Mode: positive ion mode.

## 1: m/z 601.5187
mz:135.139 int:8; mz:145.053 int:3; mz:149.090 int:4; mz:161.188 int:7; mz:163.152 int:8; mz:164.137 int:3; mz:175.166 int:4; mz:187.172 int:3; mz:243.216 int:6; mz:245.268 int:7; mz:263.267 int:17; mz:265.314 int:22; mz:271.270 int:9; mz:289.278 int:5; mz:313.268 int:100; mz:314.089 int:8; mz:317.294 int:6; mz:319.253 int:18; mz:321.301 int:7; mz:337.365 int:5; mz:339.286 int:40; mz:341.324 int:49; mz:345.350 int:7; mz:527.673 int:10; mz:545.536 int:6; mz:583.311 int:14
Tentative composition C39H69O4+. Some main peaks are unassigned, so the spectrum may be mixed. Retention time: 2654 s.

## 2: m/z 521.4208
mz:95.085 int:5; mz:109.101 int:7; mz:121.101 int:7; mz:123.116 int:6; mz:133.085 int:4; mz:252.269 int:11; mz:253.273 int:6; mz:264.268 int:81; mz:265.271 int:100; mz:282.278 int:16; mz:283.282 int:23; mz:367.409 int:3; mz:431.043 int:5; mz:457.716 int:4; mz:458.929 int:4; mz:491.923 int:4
Low-mass fragments fit 123.116 C9H15+, 121.101 C9H13+, 109.101 C8H13+. Retention time: 2662 s.

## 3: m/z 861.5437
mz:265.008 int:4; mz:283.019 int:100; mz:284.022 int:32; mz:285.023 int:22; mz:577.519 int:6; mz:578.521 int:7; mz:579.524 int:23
Tentatively the lipid PI 34:0 (C43H83O13P, [M+Na]+). Retention time: 2695 s.

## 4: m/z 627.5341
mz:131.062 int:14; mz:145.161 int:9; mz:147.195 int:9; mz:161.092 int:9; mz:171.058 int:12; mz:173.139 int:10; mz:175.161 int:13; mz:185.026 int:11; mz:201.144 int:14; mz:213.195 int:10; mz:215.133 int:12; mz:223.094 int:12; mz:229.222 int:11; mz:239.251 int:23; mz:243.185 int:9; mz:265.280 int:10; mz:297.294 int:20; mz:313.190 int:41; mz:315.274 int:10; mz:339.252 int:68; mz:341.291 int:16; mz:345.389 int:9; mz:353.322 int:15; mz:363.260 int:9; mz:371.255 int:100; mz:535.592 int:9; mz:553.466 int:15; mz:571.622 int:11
Ion formula C41H71O4+; adduct and structure open. This scan alone may not settle the call. Retention time: 2700 s.

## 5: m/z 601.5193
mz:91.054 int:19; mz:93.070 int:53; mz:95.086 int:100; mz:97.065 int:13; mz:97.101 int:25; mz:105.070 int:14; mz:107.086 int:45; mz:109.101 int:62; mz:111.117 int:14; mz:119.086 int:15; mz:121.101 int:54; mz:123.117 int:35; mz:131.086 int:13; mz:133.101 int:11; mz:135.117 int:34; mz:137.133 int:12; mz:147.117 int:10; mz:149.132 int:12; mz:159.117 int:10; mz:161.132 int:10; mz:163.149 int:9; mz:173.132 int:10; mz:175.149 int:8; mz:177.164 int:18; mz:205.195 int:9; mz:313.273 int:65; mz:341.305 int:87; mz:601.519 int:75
Tentative composition C39H69O4+. Retention time: 2712 s.

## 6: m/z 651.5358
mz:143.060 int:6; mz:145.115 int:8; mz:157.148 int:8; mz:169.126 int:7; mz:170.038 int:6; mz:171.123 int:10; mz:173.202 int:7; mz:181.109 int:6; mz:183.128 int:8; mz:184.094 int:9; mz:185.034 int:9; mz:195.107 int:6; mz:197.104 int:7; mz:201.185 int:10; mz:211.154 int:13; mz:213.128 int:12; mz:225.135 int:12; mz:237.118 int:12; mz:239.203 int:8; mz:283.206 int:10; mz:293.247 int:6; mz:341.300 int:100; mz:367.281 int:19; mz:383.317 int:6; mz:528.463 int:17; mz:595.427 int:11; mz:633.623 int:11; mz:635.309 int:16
Ion formula C43H71O4+; adduct and structure open. This scan alone may not settle the call. Retention time: 2727 s.

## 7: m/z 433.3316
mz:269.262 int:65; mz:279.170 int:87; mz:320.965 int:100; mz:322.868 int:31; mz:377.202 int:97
Tentative composition C27H45O4+. Retention time: 2748 s.

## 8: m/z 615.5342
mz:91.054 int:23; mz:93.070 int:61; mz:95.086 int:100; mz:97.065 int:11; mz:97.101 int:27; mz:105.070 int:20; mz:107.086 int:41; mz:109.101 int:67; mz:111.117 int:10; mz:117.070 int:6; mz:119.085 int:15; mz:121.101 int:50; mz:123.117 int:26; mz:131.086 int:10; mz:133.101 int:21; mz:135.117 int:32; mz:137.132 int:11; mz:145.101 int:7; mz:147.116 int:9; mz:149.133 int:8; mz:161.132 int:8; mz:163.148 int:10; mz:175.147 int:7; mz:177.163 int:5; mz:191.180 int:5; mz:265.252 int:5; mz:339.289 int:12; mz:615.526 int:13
Tentative composition C40H71O4+. Retention time: 2761 s.

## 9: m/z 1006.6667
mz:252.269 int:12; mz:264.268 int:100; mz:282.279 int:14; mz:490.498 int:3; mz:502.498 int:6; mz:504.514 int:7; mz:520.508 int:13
Tentatively iGb3Cer d18:1/16:0, CCCCCCCCCCCCCC=CC(O)C(COC1OC(CO)C(OC2OC(CO)C(O)C(OC3OC(CO)C(O)C(O)C3O)C2O)C(O)C1O)NC(=O)CCCCCCCCCCCCCCC or a related isomer (C52H97NO18, [M+H-H2O]+). Retention time: 2776 s.
Ranked candidates for C52H97NO18 [M+H-H2O]+: 24% CCCCCCCCCCCCCC=CC(O)C(COC1OC(CO)C(OC2OC(CO)C(OC3OC(CO)C(O)C(O)C3O)C(O)C2O)C(O)C1O)NC(=O)CCCCCCCCCCCCCCC; 6% iGb3Cer d18:1/16:0, CCCCCCCCCCCCCC=CC(O)C(COC1OC(CO)C(OC2OC(CO)C(O)C(OC3OC(CO)C(O)C(O)C3O)C2O)C(O)C1O)NC(=O)CCCCCCCCCCCCCCC; 4% CCCCCCCCCCCCCC=CC(O)C(COC1OC(COC2OC(COC3OC(CO)C(O)C(O)C3O)C(O)C(O)C2O)C(O)C(O)C1O)NC(=O)CCCCCCCCCCCCCCC; 66% something else

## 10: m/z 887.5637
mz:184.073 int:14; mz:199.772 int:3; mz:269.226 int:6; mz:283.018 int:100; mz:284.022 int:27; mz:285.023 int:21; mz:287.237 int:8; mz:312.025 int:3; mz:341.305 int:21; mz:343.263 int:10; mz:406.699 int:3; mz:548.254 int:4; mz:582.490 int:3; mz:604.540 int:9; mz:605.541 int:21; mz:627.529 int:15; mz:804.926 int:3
Tentative composition C47H84O13P+. This scan alone may not settle the call. Retention time: 2786 s.

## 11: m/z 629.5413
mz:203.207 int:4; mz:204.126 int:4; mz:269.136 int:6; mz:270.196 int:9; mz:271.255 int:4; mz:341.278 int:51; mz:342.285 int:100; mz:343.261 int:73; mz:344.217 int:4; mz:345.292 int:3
Tentative composition C41H71O4+. What was isolated is the M+2 isotope of that ion. Retention time: 2791 s.

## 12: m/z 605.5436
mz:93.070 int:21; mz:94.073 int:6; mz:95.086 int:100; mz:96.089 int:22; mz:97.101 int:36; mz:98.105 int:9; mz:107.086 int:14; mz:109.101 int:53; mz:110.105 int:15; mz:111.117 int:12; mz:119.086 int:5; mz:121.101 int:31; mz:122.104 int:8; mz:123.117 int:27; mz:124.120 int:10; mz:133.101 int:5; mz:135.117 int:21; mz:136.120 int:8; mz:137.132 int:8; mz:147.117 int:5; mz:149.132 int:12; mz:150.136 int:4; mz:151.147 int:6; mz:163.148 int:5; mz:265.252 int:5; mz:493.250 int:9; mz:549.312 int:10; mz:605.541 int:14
Low-mass fragments fit 109.101 C8H13+, 97.101 C7H13+, 95.086 C7H11+. Retention time: 2822 s.

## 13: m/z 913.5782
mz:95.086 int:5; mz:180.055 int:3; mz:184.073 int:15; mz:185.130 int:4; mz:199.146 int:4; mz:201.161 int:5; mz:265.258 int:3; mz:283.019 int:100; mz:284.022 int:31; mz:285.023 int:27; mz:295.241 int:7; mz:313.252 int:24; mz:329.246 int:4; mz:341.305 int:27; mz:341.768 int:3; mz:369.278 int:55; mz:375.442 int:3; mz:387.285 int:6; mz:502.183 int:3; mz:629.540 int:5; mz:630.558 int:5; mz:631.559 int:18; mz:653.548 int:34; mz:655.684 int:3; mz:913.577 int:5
Tentative composition C49H86O13P+. Retention time: 2829 s.

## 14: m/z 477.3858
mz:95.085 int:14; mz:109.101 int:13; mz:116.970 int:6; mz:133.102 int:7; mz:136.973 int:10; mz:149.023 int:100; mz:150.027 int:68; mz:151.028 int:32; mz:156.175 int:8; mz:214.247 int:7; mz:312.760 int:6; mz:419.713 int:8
Low-mass fragments fit 156.175 C10H22N+, 109.101 C8H13+, 95.085 C7H11+. Retention time: 2842 s.

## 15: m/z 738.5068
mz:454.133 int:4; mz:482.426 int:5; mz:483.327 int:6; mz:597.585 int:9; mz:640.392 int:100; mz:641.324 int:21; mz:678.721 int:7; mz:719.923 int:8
Ion formula C41H73NO8P+; adduct and structure open. This scan alone may not settle the call. Retention time: 2858 s.

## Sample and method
Source: Homo sapiens
Instrument: LTQ Orbitrap Velos
Sample: method: lipidomics LC-MS/MS, positive mode, C18 column, LTQ Orbitrap Velos; strain: Calu-3; extract: MPLEx chloroform/methanol, organic phase (lipids); treatment: pandemic H1N1 influenza virus (Cal04); time: 0 h; material: cultured lung cells, lipid extract
Data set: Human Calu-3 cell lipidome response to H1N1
Tags: omics, lipidomics, H7N9
MassIVE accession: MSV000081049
